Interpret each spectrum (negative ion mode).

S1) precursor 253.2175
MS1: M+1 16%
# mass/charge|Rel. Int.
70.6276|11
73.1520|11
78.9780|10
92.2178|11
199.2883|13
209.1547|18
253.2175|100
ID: Ion formula C16H29O2-; adduct and structure open. A better scan would help confirm this. RT = 819 s Energy setting: 77.

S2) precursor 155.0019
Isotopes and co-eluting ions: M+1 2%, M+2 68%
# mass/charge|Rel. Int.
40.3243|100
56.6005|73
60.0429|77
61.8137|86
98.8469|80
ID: Best ion formula, uncertain: C3H7O5S-. A better scan would help confirm this. Some main peaks are unassigned, so the spectrum may be mixed. RT = 820 s Energy setting: 77.

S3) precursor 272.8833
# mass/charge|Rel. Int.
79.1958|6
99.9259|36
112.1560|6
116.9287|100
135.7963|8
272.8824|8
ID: Likely inorganic or metal-containing ion. A better scan would help confirm this. (p = 0.78). RT = 819 s Energy setting: 77.

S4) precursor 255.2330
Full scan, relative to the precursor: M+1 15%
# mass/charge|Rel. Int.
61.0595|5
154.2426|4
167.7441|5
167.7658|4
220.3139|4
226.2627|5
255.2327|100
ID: Best ion formula, uncertain: C16H31O2-. A better scan would help confirm this. RT = 819 s Energy setting: 77.

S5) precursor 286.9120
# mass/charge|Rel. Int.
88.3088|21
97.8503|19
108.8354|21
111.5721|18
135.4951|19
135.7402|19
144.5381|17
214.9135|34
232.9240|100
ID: Likely inorganic or metal-containing ion. A better scan would help confirm this. (p = 0.78). RT = 820 s Energy setting: 77.

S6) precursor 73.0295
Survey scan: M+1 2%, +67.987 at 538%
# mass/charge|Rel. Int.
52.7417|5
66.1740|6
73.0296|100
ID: Ion formula C3H5O2-; adduct and structure open. A better scan would help confirm this. RT = 820 s Energy setting: 77.

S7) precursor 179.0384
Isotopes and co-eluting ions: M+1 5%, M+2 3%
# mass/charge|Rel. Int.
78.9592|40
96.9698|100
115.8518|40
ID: Best ion formula, uncertain: C6H11O4S-. A better scan would help confirm this. Some main peaks are unassigned, so the spectrum may be mixed. RT = 819 s Energy setting: 77.

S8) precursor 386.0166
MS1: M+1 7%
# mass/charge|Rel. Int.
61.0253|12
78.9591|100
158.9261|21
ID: [M-H]- of C9H15N3O10P2; best candidate, uncertain: 2'-deoxycytidine 5'-diphosphate, Nc1ccn(C2CC(O)C(COP(=O)(O)OP(=O)(O)O)O2)c(=O)n1. (p = 0.57). RT = 818 s Energy setting: 77.
Peaks: 78.9591: O3P-
Ranked candidates for C9H15N3O10P2 [M-H]-: 2'-deoxycytidine 5'-diphosphate, Nc1ccn(C2CC(O)C(COP(=O)(O)OP(=O)(O)O)O2)c(=O)n1 (57%); 2'-Deoxycytidine 3',5'-diphosphate, Nc1ccn(C2CC(OP(=O)(O)O)C(COP(=O)(O)O)O2)c(=O)n1 (7%); O=c1nc(O)ccn1C1CC(O)C(COP(=O)(O)NP(=O)(O)O)O1 (5%); none of these (31%)

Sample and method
Mass spectrometer: Thermo Orbitrap Exploris 240
Run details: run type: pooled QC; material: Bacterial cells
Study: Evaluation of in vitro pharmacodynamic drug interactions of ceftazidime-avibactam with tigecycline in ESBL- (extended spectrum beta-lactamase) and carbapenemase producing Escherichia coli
